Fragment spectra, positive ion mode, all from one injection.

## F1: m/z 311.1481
95.0855 [51] = C7H11+
209.0803 [999] = C11H13O4+
275.1632 [78]
275.2002 [84]
279.1013 [51]
283.1341 [53]
283.1695 [64]
293.1184 [61]
293.1536 [88]
293.2103 [99]
Ion formula probably C16H23O6+. tR 8.4 min.

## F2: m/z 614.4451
59.0494 [138] = C3H7O+
75.0858 [68]
89.0588 [92] = C4H9O2+
90.0597 [60]
94.9903 [56]
97.0642 [131] = C6H9O+
115.0747 [999] = C6H11O2+
117.0903 [187] = C6H13O2+
134.9538 [69]
175.1324 [69] = C9H19O3+
183.1741 [298] = C12H23O+
242.7713 [71]
338.1897 [170]
423.8929 [62]
609.1979 [67]
Ion C30H64NO11+, likely [M+NH4]+ of C30H60O11; structure open. tR 8.6 min.
Chance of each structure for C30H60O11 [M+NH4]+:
CC(O)COC(C)COC(C)COC(C)COC(C)COC(C)COC(C)COC(C)COC(C)COCC1CO1 (in silico) (0.13)
none of these (0.87)

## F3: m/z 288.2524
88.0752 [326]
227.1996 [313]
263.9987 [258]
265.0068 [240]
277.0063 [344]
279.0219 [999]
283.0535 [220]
Ion formula probably C16H34NO3+. tR 8.6 min.

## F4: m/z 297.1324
85.0643 [59] = C5H9O+
100.0751 [163]
145.1008 [112] = C11H13+
177.0540 [165] = C10H9O3+
195.0645 [999] = C10H11O4+
251.1787 [120]
282.1606 [82]
Ion formula probably C15H21O6+. Another ion of the same compound would help confirm this. tR 8.2 min.

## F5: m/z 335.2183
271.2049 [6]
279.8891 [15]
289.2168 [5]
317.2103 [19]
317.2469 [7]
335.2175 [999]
Ion formula probably C18H32NaO4+. This scan alone may not settle the call. tR 8.6 min.

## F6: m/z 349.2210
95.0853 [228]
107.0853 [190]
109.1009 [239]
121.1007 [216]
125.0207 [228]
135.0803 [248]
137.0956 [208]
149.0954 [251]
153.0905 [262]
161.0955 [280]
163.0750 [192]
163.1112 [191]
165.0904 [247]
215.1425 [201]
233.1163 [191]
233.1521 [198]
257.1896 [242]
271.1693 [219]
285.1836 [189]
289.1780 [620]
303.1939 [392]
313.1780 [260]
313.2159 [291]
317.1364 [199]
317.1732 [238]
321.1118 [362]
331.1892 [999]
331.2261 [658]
Ion formula probably C17H33O7+. Another ion of the same compound would help confirm this. tR 8.2 min.

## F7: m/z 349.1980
95.0854 [12] = C7H11+
105.0338 [13] = C7H5O+
109.1006 [10] = C8H13+
121.1011 [10] = C9H13+
123.0802 [9] = C8H11O+
123.1167 [9] = C9H15+
131.0855 [8] = C10H11+
149.0961 [10] = C10H13O+
149.1326 [9] = C11H17+
163.1114 [9] = C11H15O+
165.0910 [9] = C10H13O2+
177.0907 [9] = C11H13O2+
205.1221 [10] = C13H17O2+
213.1840 [50] = C13H25O2+
215.1425 [9] = C15H19O+
217.1216 [19]
219.1373 [12] = C14H19O2+
223.0955 [10] = C12H15O4+
233.1540 [11]
261.1480 [13] = C16H21O3+
285.1841 [17]
289.1787 [27] = C18H25O3+
303.1935 [26]
313.1802 [13]
313.2164 [13]
331.1901 [42]
331.2279 [22]
349.1982 [999] = C18H30NaO5+ precursor
Ion formula probably C18H30NaO5+. Another ion of the same compound would help confirm this. tR 8.1 min.

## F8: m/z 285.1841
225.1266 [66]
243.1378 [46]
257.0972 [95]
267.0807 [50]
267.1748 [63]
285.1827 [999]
Ion formula C19H25O2+; adduct and structure open. tR 8.6 min.

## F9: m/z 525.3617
95.0852 [65] = C7H11+
101.0593 [999] = C5H9O2+
107.0851 [36]
109.1006 [70] = C8H13+
135.0797 [54] = C9H11O+
153.0897 [31]
179.1064 [46] = C11H15O2+
205.1220 [47] = C13H17O2+
251.1250 [39]
273.1656 [42]
279.1564 [35]
351.1733 [41]
365.1923 [40]
367.1718 [30]
407.2380 [30]
465.2424 [55]
493.2368 [45]
504.9957 [38]
Ion formula probably C26H53O10+. tR 8.6 min.
Chance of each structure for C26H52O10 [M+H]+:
CC(=O)OCCCOCCCOCCCOCCCOCCCOCCCOCCCOCCCO (0.14)
none of these (0.86)

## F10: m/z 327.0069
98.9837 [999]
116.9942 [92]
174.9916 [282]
Ion formula probably C9H19Cl3O4P+. Likely class: Organic phosphoric acids and derivatives. tR 8.1 min.
Chance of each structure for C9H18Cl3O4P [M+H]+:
Tris(1-chloro-2-propyl)phosphate, CC(CCl)OP(=O)(OC(C)CCl)OC(C)CCl (0.30)
Tris(2-chloropropyl) phosphate, CC(Cl)COP(=O)(OCC(C)Cl)OCC(C)Cl (0.04)
none of these (0.66)

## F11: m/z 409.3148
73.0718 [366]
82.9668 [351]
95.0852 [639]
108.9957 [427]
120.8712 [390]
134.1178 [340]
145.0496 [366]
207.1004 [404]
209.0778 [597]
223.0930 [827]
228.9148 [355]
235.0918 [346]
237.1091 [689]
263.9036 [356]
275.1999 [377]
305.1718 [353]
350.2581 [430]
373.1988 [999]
Ion formula probably C21H45O7+. This scan alone may not settle the call. tR 8.5 min.

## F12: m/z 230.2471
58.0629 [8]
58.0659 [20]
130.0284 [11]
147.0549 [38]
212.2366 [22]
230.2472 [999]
Ion C14H32NO+, likely [M+H]+ of C14H31NO; structure open. tR 8.1 min.

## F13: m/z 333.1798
165.0541 [999] = C9H9O3+
255.1738 [30]
273.1840 [60]
287.1995 [64]
315.1932 [37]
[M+H]+ of C18H24N2O4; best candidate, uncertain: Isoxaben, CCC(C)(CC)c1cc(NC(=O)c2c(OC)cccc2OC)on1. Likely class: Benzene and substituted derivatives. tR 8.7 min.
Chance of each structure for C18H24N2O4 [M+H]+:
Isoxaben, CCC(C)(CC)c1cc(NC(=O)c2c(OC)cccc2OC)on1 (0.53)
none of these (0.47)

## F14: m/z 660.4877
59.0488 [708] = C3H7O+
73.0283 [71] = C3H5O2+
87.0436 [59] = C4H7O2+
92.0971 [51]
101.0588 [105] = C5H9O2+
103.0749 [999] = C5H11O2+
115.0743 [135] = C6H11O2+
117.0906 [585] = C6H13O2+
133.0851 [57] = C6H13O3+
149.0222 [113] = C8H5O3+
161.1168 [382] = C8H17O3+
163.9123 [44]
175.1315 [120] = C9H19O3+
197.2219 [40]
205.8258 [40]
207.0638 [133] = C11H11O4+
208.0673 [111]
219.1571 [92]
248.0595 [42] = C5H14NO10+
265.1060 [330] = C14H17O5+
266.1096 [253]
268.9361 [40]
287.0878 [61]
305.0974 [94]
306.1013 [89] = C8H20NO11+
436.1013 [84]
454.1145 [146]
512.1514 [82]
Ion formula probably C32H70NO12+. tR 8.3 min.

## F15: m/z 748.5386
57.0341 [149] = C3H5O+
59.0496 [409] = C3H7O+
73.0286 [128] = C3H5O2+
75.0072 [59] = C2H3O3+
75.0435 [395] = C3H7O2+
89.0594 [157] = C4H9O2+
91.0386 [72] = C3H7O3+
97.0642 [243] = C6H9O+
99.0800 [271] = C6H11O+
108.0170 [57]
113.0593 [279] = C6H9O2+
115.0748 [820] = C6H11O2+
117.0904 [729] = C6H13O2+
133.0854 [999] = C6H13O3+
144.9959 [62]
149.8919 [57]
170.9734 [58]
173.1164 [647] = C9H17O3+
175.1324 [171] = C9H19O3+
191.1280 [319] = C9H19O4+
231.1582 [72] = C12H23O4+
272.1590 [57]
302.1707 [63]
369.1103 [58]
476.8161 [57]
486.8254 [68]
623.6664 [64]
720.5026 [58]
Ion C36H78NO14+, likely [M+NH4]+ of C36H74O14; structure open. tR 8.1 min.
Chance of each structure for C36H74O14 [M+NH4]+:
CC(O)COC(C)COC(C)COC(C)COC(C)COC(C)COC(C)COC(C)COC(C)COC(C)COC(C)COCC(O)CO (in silico) (0.04)
OCCCOCCCOCCCOCCCOCC(COCCCOCCCOCCCOCCCO)OCCCOCCCOCCCO (0.03)
CC(O)COC(C)COC(C)COC(C)COC(C)COC(C)COC(C)COC(C)COC(C)COC(C)COC(C)COC(CO)CO (in silico) (0.03)
none of these (0.90)

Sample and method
Source given for the study: environmental samples
MS platform: LTQ Orbitrap Elite
Material: sea spray aerosol on filter
Title: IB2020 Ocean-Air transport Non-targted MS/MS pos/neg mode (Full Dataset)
